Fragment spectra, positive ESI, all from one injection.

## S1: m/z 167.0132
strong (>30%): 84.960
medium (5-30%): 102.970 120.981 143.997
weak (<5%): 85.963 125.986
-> Reads as inorganic or metal-containing ion. (p = 0.80). RT 275 s.

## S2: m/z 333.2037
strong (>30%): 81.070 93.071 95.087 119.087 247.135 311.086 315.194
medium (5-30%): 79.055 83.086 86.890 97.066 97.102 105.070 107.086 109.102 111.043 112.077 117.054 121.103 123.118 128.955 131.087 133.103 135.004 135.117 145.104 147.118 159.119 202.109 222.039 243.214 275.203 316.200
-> Neutral losses: H2O to 315.194. Small ions: 135.117 C10H15+, 105.070 C8H9+, 81.070 C6H9+, 79.055 C6H7+. RT 272 s.

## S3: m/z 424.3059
strong (>30%): 268.191 [C15H26NO3+] 424.306 [C24H42NO5+ (precursor)]
medium (5-30%): 168.102 [C9H14NO2+] 269.194
weak (<5%): 79.054 81.070 90.977 125.096 157.122 220.934 236.164 240.196 270.197 288.921 304.226
-> Best ion formula, uncertain: C24H42NO5+. This ion alone may not settle the call. (p = 0.68). RT 272 s.

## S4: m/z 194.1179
strong (>30%): 135.044 [C8H7O2+] 194.118 [C11H16NO2+ (precursor)]
medium (5-30%): 113.964 131.974 136.047 150.055 [C8H8NO2+] 178.050
weak (<5%): 79.055 81.070 89.060 93.070 95.049 95.086 107.049 [C7H7O+] 107.086 109.101 109.959 110.060 111.081 121.101 125.964 135.117 137.048 149.133 149.961 154.990 166.050 172.978
-> Ion C11H16NO2+, likely [M+H]+ of C11H15NO2; structure open. (p = 0.74). RT 275 s.

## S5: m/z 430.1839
strong (>30%): 133.065 [C9H9O+] 430.184 [C21H29NNaO7+ (precursor)]
weak (<5%): 81.071 90.978 91.055 105.071 107.086 111.045 113.000 119.087 121.102 123.082 129.056 134.070 151.077 158.966 226.954 255.093 265.146 267.094 269.110 279.127 285.106 297.136 331.162 349.176 367.179 400.180
-> Best ion formula, uncertain: C21H29NNaO7+. This ion alone may not settle the call. (p = 0.80). RT 283 s.

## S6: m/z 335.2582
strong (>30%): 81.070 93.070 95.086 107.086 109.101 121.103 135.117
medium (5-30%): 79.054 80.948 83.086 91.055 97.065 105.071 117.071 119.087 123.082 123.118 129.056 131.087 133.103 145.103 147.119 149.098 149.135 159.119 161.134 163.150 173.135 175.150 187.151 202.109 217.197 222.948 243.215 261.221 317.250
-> Tentative formulas, best first: C21H35O3+, score 0.91. Assuming C21H35O3+: fragment formulas: 261.221 C18H29O+, 135.117 C10H15+, 117.071 C9H9+, 109.101 C8H13+, 107.086 C8H11+, 97.065 C6H9O+, 95.086 C7H11+, 93.070 C7H9+, 83.086 C6H11+, 81.070 C6H9+, 79.054 C6H7+. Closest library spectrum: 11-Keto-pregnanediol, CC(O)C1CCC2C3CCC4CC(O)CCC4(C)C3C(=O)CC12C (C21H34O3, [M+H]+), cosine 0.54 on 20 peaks; too weak to name it. RT 269 s.

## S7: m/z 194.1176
strong (>30%): 135.044 [C8H7O2+] 194.118 [C11H16NO2+ (precursor)]
medium (5-30%): 113.964 131.974 136.048 150.055 [C8H8NO2+] 178.050
weak (<5%): 79.054 81.034 81.070 [C6H9+] 89.060 93.070 95.049 95.086 107.049 [C7H7O+] 107.086 109.959 111.968 125.964 135.117 140.071 149.962 166.050 172.977
-> Ion C11H16NO2+, likely [M+H]+ of C11H15NO2; structure open. (p = 0.74). RT 281 s.

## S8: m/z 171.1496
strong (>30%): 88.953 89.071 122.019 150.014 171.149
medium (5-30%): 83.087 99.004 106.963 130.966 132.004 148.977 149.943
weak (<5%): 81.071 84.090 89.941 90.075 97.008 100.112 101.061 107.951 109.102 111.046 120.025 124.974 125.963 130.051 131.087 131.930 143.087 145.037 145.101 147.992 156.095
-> Best ion formula, uncertain: C9H19N2O+. The call may need more than this one scan. RT 274 s.

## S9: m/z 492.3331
strong (>30%): 121.065 [C8H9O+] 318.207 [C19H28NO3+] 336.217 [C19H30NO4+] 474.322 [C28H44NO5+] 475.325
medium (5-30%): 79.055 [C6H7+] 81.070 [C6H9+] 83.086 [C6H11+] 95.086 [C7H11+] 107.086 [C8H11+] 122.069 140.070 [C7H10NO2+] 169.028 198.152 275.205 288.924 319.170 319.214 337.226 [C19H31NO4+•] 349.243 360.224 414.299 [C26H40NO3+] 442.304
weak (<5%): 90.978 91.055 [C7H7+] 105.071 113.001 131.087 136.077 145.103 163.113 184.135 190.088 216.162 220.137 298.205
-> Best ion formula, uncertain: C28H46NO6+. This scan alone may not settle the call. (p = 0.80). RT 268 s.

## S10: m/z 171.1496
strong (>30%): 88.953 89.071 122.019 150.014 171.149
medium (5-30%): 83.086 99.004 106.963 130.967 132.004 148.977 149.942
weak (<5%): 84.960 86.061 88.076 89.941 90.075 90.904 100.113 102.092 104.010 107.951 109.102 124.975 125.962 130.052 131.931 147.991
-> Best ion formula, uncertain: C9H19N2O+. The call may need more than this one scan. RT 268 s.

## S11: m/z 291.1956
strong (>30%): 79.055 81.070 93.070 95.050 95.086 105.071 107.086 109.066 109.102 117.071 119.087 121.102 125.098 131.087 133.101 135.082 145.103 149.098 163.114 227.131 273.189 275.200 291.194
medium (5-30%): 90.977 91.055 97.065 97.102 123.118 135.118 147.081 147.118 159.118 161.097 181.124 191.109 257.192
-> Small ions: 133.101 C10H13+, 107.086 C8H11+, 97.102 C7H13+, 97.065 C6H9O+, 95.086 C7H11+, 93.070 C7H9+, 81.070 C6H9+. Tentative formulas, best first: C18H27O3+, score 0.21. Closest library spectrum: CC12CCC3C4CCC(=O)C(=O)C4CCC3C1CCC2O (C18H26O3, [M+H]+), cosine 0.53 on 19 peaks; too weak to name it. RT 269 s.

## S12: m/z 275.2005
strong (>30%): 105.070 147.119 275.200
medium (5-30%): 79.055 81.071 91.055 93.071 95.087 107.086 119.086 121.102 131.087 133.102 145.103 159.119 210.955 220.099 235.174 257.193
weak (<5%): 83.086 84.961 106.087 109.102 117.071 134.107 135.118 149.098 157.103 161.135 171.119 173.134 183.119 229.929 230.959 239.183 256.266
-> Composition C18H27O2+; not identified further. This scan alone may not settle the call. RT 270 s.

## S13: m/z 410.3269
strong (>30%): 158.154 [C9H20NO+] 286.237 [C16H32NO3+]
medium (5-30%): 88.077 [C4H10NO+] 159.158 254.212 [C15H28NO2+] 287.240
weak (<5%): 84.082 88.113 102.091 [C5H12NO+] 212.203 270.247 410.326 [C24H44NO4+ (precursor)]
-> Ion C24H44NO4+, likely [M+H]+ of C24H43NO4; structure open. This scan alone may not settle the call. (p = 0.76). RT 277 s.

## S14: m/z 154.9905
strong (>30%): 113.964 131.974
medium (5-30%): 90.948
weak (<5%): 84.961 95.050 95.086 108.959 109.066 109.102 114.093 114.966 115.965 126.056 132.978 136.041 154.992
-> Reads as iron adduct ion (FeC4H7N2O+). (p = 0.92). RT 272 s.

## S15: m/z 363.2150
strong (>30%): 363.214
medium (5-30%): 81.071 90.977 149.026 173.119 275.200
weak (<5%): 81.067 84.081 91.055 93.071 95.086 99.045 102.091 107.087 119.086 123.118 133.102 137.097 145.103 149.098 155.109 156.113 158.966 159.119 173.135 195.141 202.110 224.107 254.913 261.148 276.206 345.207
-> Best ion formula, uncertain: C19H32NaO5+. This scan alone may not settle the call. RT 273 s.

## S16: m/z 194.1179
strong (>30%): 135.044 [C8H7O2+] 194.118 [C11H16NO2+ (precursor)]
medium (5-30%): 113.964 131.974 136.048 150.055 [C8H8NO2+] 178.050
weak (<5%): 81.070 89.060 93.070 95.049 107.049 [C7H7O+] 107.086 109.959 110.060 122.060 125.964 130.017 149.048 149.060 149.961 166.050 172.978
-> Ion C11H16NO2+, likely [M+H]+ of C11H15NO2; structure open. (p = 0.74). RT 267 s.

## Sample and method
Organism: Zea mays with Bacillus subtilis
Instrument: Q-Exactive
Preparation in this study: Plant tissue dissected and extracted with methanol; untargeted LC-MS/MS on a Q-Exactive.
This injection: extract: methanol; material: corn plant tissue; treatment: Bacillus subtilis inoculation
Project: Corn-Bacillus Interaction V
